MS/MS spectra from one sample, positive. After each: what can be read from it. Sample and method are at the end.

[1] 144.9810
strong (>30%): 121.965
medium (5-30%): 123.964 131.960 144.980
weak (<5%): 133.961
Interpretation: Likely inorganic or metal-containing ion. Estimated probability 0.80. Retention time: 12.6 min.

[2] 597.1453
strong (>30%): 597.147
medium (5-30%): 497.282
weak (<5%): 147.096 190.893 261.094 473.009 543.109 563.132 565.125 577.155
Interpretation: Likely siloxane background ion. A better scan would help confirm this. Estimated probability 0.93. Retention time: 12.6 min.

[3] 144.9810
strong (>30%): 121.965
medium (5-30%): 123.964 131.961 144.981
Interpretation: Likely inorganic or metal-containing ion. Estimated probability 0.80. Retention time: 12.6 min.

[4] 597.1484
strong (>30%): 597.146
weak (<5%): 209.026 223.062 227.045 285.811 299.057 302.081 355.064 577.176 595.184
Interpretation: Likely siloxane background ion. A better scan would help confirm this. Estimated probability 0.93. Retention time: 12.6 min.

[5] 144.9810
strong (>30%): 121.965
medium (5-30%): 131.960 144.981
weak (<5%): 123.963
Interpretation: Likely inorganic or metal-containing ion. Estimated probability 0.80. Retention time: 12.6 min.

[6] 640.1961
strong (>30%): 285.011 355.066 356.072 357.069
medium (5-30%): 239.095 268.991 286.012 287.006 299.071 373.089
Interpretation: Likely siloxane background ion. A better scan would help confirm this. Estimated probability 0.93. Retention time: 12.6 min.

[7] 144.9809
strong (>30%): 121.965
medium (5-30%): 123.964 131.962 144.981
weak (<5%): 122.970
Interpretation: Likely inorganic or metal-containing ion. Estimated probability 0.80. Retention time: 12.7 min.

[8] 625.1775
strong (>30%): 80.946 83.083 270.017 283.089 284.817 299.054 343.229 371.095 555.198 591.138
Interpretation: Best ion formula, uncertain: C28H33O16+. A better scan would help confirm this. Retention time: 12.7 min.

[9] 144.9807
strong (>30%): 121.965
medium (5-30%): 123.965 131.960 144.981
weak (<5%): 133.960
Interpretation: Likely inorganic or metal-containing ion. A better scan would help confirm this. Estimated probability 0.77. Retention time: 12.7 min.

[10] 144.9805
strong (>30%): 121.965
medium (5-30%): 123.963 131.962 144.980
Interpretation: Likely inorganic or metal-containing ion. A better scan would help confirm this. Estimated probability 0.75. Retention time: 12.7 min.

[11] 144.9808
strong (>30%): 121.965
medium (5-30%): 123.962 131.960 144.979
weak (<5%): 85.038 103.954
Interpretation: Likely inorganic or metal-containing ion. Estimated probability 0.80. Retention time: 12.7 min.

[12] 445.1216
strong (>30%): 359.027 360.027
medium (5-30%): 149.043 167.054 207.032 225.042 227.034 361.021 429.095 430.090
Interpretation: Likely siloxane background ion. Estimated probability 0.95. Retention time: 12.7 min.

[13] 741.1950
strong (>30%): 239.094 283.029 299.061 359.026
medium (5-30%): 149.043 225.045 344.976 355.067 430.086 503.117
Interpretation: Likely siloxane background ion. A better scan would help confirm this. Estimated probability 0.93. Retention time: 12.8 min.

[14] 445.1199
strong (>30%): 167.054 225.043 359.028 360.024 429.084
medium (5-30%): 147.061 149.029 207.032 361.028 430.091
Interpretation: Likely siloxane background ion. Estimated probability 0.95. Retention time: 12.8 min.

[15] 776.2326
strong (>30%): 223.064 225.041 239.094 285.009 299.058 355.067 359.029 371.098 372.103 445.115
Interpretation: Likely siloxane background ion. A better scan would help confirm this. Estimated probability 0.93. Retention time: 12.8 min.

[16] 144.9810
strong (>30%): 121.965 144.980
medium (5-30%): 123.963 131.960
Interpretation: Likely inorganic or metal-containing ion. Estimated probability 0.80. Retention time: 12.8 min.

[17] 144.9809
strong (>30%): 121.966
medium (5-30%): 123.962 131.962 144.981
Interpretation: Likely inorganic or metal-containing ion. Estimated probability 0.80. Retention time: 12.8 min.

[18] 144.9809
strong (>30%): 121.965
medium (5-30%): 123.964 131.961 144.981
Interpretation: Likely inorganic or metal-containing ion. Estimated probability 0.80. Retention time: 12.8 min.

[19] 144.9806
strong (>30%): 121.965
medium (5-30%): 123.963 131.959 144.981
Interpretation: Likely inorganic or metal-containing ion. A better scan would help confirm this. Estimated probability 0.76. Retention time: 12.9 min.

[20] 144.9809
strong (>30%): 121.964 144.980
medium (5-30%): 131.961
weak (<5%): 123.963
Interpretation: Likely inorganic or metal-containing ion. Estimated probability 0.80. Retention time: 12.9 min.

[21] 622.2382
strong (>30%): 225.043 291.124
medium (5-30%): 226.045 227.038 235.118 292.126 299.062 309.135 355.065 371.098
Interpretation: Likely siloxane background ion. Estimated probability 0.95. Retention time: 12.9 min.

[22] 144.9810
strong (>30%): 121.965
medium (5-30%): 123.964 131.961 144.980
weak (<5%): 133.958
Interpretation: Likely inorganic or metal-containing ion. Estimated probability 0.80. Retention time: 12.9 min.

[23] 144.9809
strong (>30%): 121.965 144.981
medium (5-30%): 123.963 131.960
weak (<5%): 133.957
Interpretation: Likely inorganic or metal-containing ion. Estimated probability 0.80. Retention time: 12.9 min.

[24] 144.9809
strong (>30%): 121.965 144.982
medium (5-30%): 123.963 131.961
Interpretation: Likely inorganic or metal-containing ion. Estimated probability 0.80. Retention time: 12.9 min.

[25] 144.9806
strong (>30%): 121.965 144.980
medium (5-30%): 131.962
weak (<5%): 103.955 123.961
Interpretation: Likely inorganic or metal-containing ion. Estimated probability 0.80. Retention time: 12.9 min.

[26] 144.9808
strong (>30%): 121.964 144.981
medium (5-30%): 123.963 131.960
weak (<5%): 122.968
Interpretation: Likely inorganic or metal-containing ion. A better scan would help confirm this. Estimated probability 0.77. Retention time: 13.0 min.

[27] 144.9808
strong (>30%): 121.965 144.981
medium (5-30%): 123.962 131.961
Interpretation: Likely inorganic or metal-containing ion. Estimated probability 0.80. Retention time: 13.0 min.

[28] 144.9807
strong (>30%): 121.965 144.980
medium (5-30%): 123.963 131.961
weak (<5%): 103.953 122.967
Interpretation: Likely inorganic or metal-containing ion. Estimated probability 0.80. Retention time: 13.0 min.

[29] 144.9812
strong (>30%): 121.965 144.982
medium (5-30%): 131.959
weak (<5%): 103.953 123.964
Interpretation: Likely inorganic or metal-containing ion. Estimated probability 0.80. Retention time: 13.0 min.

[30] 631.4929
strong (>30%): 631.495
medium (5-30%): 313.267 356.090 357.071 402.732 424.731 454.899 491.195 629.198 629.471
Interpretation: Best ion formula, uncertain: C39H67O6+. Retention time: 13.0 min.

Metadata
Organism: Citrus sinensis
Mass spectrometer: maXis 4G
Study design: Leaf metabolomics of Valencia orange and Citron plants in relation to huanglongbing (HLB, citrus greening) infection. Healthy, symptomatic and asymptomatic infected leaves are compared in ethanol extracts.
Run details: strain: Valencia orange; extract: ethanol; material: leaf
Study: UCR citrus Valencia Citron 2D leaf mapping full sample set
